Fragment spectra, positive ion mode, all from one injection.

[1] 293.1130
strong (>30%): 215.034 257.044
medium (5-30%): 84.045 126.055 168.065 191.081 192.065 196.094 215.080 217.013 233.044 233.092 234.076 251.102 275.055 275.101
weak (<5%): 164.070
Best ion formula, uncertain: C14H17N2O5+. May be an in-source fragment. tR 8.9 min.
Fragment ions: 84.045 C4H6NO+; 126.055 C6H8NO2+; 164.070 C9H10NO2+; 168.065 C8H10NO3+; 191.081 C10H11N2O2+; 192.065 C10H10NO3+; 215.034 C12H7O4+ (C2H10N2O lost); 233.044 C12H9O5+ (C2H8N2 lost); 233.092 C12H13N2O3+ (C2H4O2 lost); 234.076 C12H12NO4+ (C2H5NO lost); 251.102 C12H15N2O4+ (C2H2O lost)

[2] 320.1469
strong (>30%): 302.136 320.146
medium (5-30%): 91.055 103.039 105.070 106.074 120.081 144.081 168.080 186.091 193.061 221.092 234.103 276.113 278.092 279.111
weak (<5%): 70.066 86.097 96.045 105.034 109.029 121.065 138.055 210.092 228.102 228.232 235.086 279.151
Neutral losses: H2O to 302.136. Fragments with one fitting formula: 144.081 C10H10N+, 138.055 C7H8NO2+, 121.065 C8H9O+, 120.081 C8H10N+, 109.029 C6H5O2+, 105.070 C8H9+, 103.039 C4H7O3+, 96.045 C5H6NO+, 91.055 C7H7+, 86.097 C5H12N+. Commonly read as 120.081 (phenylalanine immonium), 91.055 (benzyl or tropylium), though other structures fit. Ranked ion formulas (unconfirmed): C15H23NNaO5+, score 0.11. tR 9.3 min.

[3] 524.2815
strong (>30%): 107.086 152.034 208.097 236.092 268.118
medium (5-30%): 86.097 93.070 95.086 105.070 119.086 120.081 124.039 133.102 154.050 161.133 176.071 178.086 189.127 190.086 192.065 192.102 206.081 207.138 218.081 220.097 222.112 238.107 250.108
Fragments with one fitting formula: 161.133 C12H17+, 154.050 C7H8NO3+, 152.034 C7H6NO3+, 133.102 C10H13+, 124.039 C6H6NO2+, 120.081 C8H10N+, 119.086 C9H11+, 107.086 C8H11+, 105.070 C8H9+, 95.086 C7H11+, 93.070 C7H9+, 86.097 C5H12N+. tR 9.5 min.

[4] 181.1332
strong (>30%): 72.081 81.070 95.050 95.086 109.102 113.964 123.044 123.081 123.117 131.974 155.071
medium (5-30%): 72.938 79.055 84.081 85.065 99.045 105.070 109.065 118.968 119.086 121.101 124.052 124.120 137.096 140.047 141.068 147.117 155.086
Ion C10H17N2O+, likely [M+H]+ of C10H16N2O; structure open. A better scan would help confirm this. tR 9.6 min.
Fragment ions: 72.081 C4H10N+; 79.055 C6H7+; 81.070 C6H9+; 84.081 C5H10N+ (C5H7NO lost); 85.065 C5H9O+ (C5H8N2 lost); 95.050 C6H7O+ (C4H10N2 lost); 95.086 C7H11+ (C3H6N2O lost); 105.070 C8H9+ (C2H8N2O lost); 109.065 C7H9O+ (C3H8N2 lost); 109.102 C8H13+ (C2H4N2O lost); 119.086 C9H11+ (CH6N2O lost); 121.101 C9H13+ (CH4N2O lost); 123.081 C8H11O+ (C2H6N2 lost); 123.117 C9H15+ (CH2N2O lost); 137.096 C9H13O+ (CH4N2 lost)

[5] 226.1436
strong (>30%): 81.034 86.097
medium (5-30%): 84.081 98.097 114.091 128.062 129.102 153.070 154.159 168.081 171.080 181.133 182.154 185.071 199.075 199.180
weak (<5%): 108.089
Ion C12H20NO3+, likely [M+H]+ of C12H19NO3; structure open. tR 9.3 min.
Fragment ions: 81.034 C5H5O+; 84.081 C5H10N+; 86.097 C5H12N+; 98.097 C6H12N+; 114.091 C6H12NO+; 154.159 C10H20N+ (C2O3 lost); 182.154 C11H20NO+ (CO2 lost)

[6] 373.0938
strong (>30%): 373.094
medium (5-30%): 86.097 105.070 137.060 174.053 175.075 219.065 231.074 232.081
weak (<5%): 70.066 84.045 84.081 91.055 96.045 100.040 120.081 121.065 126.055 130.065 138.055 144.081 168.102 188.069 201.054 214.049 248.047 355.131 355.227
Fragments with one fitting formula: 144.081 C10H10N+, 138.055 C7H8NO2+, 130.065 C9H8N+, 126.055 C6H8NO2+, 121.065 C8H9O+, 120.081 C8H10N+, 105.070 C8H9+, 100.040 C4H6NO2+, 96.045 C5H6NO+, 91.055 C7H7+, 86.097 C5H12N+, 84.081 C5H10N+. Commonly read as 130.065 (indole methylene), 120.081 (phenylalanine immonium), 91.055 (benzyl or tropylium), though other structures fit. tR 8.9 min.

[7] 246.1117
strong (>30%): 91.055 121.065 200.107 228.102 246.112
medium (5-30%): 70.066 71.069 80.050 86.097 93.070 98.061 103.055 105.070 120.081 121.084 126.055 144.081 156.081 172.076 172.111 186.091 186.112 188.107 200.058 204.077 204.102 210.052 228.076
Best ion formula, uncertain: C14H16NO3+. A better scan would help confirm this. tR 9.5 min.
Fragment ions: 70.066 C4H8N+; 80.050 C5H6N+; 91.055 C7H7+; 93.070 C7H9+; 98.061 C5H8NO+; 103.055 C8H7+; 105.070 C8H9+; 120.081 C8H10N+; 121.065 C8H9O+; 126.055 C6H8NO2+; 144.081 C10H10N+; 156.081 C11H10N+ (C3H6O3 lost); 172.076 C11H10NO+ (C3H6O2 lost); 172.111 C12H14N+ (C2H2O3 lost); 186.091 C12H12NO+ (C2H4O2 lost); 188.107 C12H14NO+ (C2H2O2 lost); 200.107 C13H14NO+ (CH2O2 lost); 204.102 C12H14NO2+ (C2H2O lost); 228.102 C14H14NO2+ (H2O lost); 246.112 C14H16NO3+ precursor

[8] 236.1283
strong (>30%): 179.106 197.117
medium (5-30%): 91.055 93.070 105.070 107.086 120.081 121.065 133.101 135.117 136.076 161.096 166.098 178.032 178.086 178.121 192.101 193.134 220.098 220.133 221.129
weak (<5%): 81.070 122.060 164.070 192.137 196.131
Best ion formula, uncertain: C13H18NO3+. tR 9.1 min.
Fragment ions: 81.070 C6H9+; 91.055 C7H7+; 93.070 C7H9+; 105.070 C8H9+; 107.086 C8H11+; 120.081 C8H10N+; 121.065 C8H9O+; 122.060 C7H8NO+; 133.101 C10H13+; 135.117 C10H15+; 136.076 C8H10NO+; 161.096 C11H13O+ (C2H5NO2 lost); 164.070 C9H10NO2+ (C4H8O lost); 178.086 C10H12NO2+ (C3H6O lost); 179.106 C11H15O2+ (C2H3NO lost); 197.117 C11H17O3+ (C2HN lost); 220.098 C12H14NO3+ (CH4 lost)

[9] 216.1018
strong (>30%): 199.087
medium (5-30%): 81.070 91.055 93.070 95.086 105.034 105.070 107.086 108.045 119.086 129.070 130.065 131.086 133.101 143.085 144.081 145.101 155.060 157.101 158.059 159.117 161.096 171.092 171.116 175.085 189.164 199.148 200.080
Best ion formula, uncertain: C13H14NO2+. Much of the strong signal is not assigned to this ion. tR 9.3 min.

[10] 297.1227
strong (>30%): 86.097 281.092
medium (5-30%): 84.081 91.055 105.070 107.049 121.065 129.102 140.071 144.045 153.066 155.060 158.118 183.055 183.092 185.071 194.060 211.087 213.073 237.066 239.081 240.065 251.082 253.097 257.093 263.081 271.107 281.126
Ion C17H17N2O3+, likely [M+H]+ of C17H16N2O3; structure open. A better scan would help confirm this. tR 8.9 min.
Fragment ions: 84.081 C5H10N+; 91.055 C7H7+; 105.070 C8H9+; 107.049 C7H7O+; 121.065 C8H9O+; 140.071 C7H10NO2+; 144.045 C9H6NO+; 153.066 C7H9N2O2+; 155.060 C10H7N2+; 183.055 C11H7N2O+; 183.092 C12H11N2+; 185.071 C11H9N2O+; 194.060 C13H8NO+; 211.087 C13H11N2O+ (C4H6O2 lost); 237.066 C14H9N2O2+ (C3H8O lost); 239.081 C14H11N2O2+ (C3H6O lost); 240.065 C14H10NO3+ (C3H7N lost); 251.082 C15H11N2O2+ (C2H6O lost); 253.097 C15H13N2O2+ (C2H4O lost); 257.093 C14H13N2O3+ (C3H4 lost); 263.081 C16H11N2O2+ (CH6O lost); 281.092 C16H13N2O3+ (CH4 lost)

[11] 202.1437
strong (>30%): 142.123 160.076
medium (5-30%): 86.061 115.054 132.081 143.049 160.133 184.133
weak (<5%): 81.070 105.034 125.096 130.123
Ion C10H20NO3+, likely [M+H]+ of C10H19NO3; structure open. tR 8.9 min.
Fragment ions: 81.070 C6H9+; 86.061 C4H8NO+; 105.034 C7H5O+ (C3H15NO2 lost); 125.096 C8H13O+ (C2H7NO2 lost); 130.123 C7H16NO+ (C3H4O2 lost); 132.081 C9H10N+ (CH10O3 lost); 142.123 C8H16NO+ (C2H4O2 lost); 160.133 C8H18NO2+ (C2H2O lost); 184.133 C10H18NO2+ (H2O lost)

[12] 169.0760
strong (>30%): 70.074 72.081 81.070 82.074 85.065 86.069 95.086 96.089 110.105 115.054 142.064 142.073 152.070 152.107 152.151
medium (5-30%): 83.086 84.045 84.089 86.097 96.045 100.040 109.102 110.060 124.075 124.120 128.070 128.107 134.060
Best ion formula, uncertain: C11H9N2+. This spectrum alone may not be enough to confirm it. Much of the strong signal is not assigned to this ion. tR 9.5 min.

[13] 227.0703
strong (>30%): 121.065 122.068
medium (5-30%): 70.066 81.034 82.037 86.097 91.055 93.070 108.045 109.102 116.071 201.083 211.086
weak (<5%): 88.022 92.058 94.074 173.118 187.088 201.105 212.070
Fragments with one fitting formula: 121.065 C8H9O+, 116.071 C5H10NO2+, 108.045 C6H6NO+, 93.070 C7H9+, 91.055 C7H7+, 86.097 C5H12N+. tR 9.1 min.

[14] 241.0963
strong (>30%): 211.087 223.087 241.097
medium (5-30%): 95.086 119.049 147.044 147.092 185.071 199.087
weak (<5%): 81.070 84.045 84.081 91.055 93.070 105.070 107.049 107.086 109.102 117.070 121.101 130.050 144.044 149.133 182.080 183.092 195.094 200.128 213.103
Neutral losses: CH2O to 211.087, C2H2O to 199.087. Ranked ion formulas (unconfirmed): C14H13N2O2+, score 0.85. The first would be C14H12N2O2 as [M+H]+. Under C14H13N2O2+: assigned ions: 223.087 C14H11N2O+, 213.103 C13H13N2O+, 211.087 C13H11N2O+, 199.087 C12H11N2O+, 185.071 C11H9N2O+, 183.092 C12H11N2+, 147.044 C9H7O2+, 144.044 C9H6NO+, 119.049 C8H7O+, 117.070 C9H9+, 107.049 C7H7O+, 105.070 C8H9+, 93.070 C7H9+, 91.055 C7H7+, 84.045 C4H6NO+, 81.070 C6H9+. tR 9.6 min.

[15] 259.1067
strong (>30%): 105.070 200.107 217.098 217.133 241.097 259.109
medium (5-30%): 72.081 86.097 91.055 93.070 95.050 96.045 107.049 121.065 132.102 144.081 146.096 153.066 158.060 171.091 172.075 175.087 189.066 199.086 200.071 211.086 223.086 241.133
Neutral losses: H2O to 241.097, C2H2O to 217.098, C2H4O2 to 199.086. Fragments with one fitting formula: 158.060 C10H8NO+, 153.066 C7H9N2O2+, 146.096 C10H12N+, 144.081 C10H10N+, 132.102 C6H14NO2+, 121.065 C8H9O+, 107.049 C7H7O+, 105.070 C8H9+, 96.045 C5H6NO+, 95.050 C6H7O+, 93.070 C7H9+, 91.055 C7H7+, 86.097 C5H12N+. Commonly read as 86.097 (leucine or isoleucine immonium), though other structures fit. tR 9.1 min.

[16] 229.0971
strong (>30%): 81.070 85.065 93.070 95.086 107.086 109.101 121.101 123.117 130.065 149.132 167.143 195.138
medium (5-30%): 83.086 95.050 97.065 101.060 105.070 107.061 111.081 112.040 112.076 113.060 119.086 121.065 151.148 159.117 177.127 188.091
Best ion formula, uncertain: C13H13N2O2+. May be an in-source fragment. tR 8.9 min.

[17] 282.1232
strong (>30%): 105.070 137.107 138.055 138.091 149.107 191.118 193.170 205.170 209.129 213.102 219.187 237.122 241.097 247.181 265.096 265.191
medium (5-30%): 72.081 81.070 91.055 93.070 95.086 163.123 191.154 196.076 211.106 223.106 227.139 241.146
Neutral losses: NH3 to 265.096. Fragments with one fitting formula: 163.123 C10H15N2+, 149.107 C9H13N2+, 138.091 C8H12NO+, 138.055 C7H8NO2+, 105.070 C8H9+, 95.086 C7H11+, 93.070 C7H9+, 91.055 C7H7+. Commonly read as 91.055 (benzyl or tropylium), though other structures fit. tR 9.5 min.

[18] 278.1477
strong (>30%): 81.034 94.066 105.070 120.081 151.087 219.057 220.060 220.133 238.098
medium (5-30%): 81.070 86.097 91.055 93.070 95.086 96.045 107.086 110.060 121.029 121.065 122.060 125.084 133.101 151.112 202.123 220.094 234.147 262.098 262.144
Fragments with one fitting formula: 151.112 C10H15O+, 151.087 C8H11N2O+, 122.060 C7H8NO+, 121.065 C8H9O+, 120.081 C8H10N+, 110.060 C6H8NO+, 107.086 C8H11+, 105.070 C8H9+, 96.045 C5H6NO+, 95.086 C7H11+, 94.066 C6H8N+, 93.070 C7H9+, 91.055 C7H7+, 86.097 C5H12N+, 81.070 C6H9+. Commonly read as 120.081 (phenylalanine immonium), 91.055 (benzyl or tropylium), though other structures fit. tR 9.3 min.

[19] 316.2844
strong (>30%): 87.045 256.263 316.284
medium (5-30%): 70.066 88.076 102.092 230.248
[M+H]+ of C18H37NO3; a weak lead is 2-[dodecyl(2-hydroxyethyl)amino]ethyl acetate, CCCCCCCCCCCCN(CCO)CCOC(C)=O or something close to it. tR 9.6 min.
Ranked candidates for C18H37NO3 [M+H]+: 59% 2-[dodecyl(2-hydroxyethyl)amino]ethyl acetate, CCCCCCCCCCCCN(CCO)CCOC(C)=O; 41% other
Fragment ions: 70.066 C4H8N+; 87.045 C4H7O2+; 88.076 C4H10NO+; 102.092 C5H12NO+; 230.248 C14H32NO+ (C4H6O2 lost); 256.263 C16H34NO+ (C2H4O2 lost); 316.284 C18H38NO3+ precursor

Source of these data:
Instrument: Q Exactive
Study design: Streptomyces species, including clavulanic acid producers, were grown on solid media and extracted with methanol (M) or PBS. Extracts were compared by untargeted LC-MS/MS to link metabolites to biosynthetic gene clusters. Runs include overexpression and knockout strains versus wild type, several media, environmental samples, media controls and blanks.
Run details: run type: medium control; medium: YMS; extract: methanol
Project: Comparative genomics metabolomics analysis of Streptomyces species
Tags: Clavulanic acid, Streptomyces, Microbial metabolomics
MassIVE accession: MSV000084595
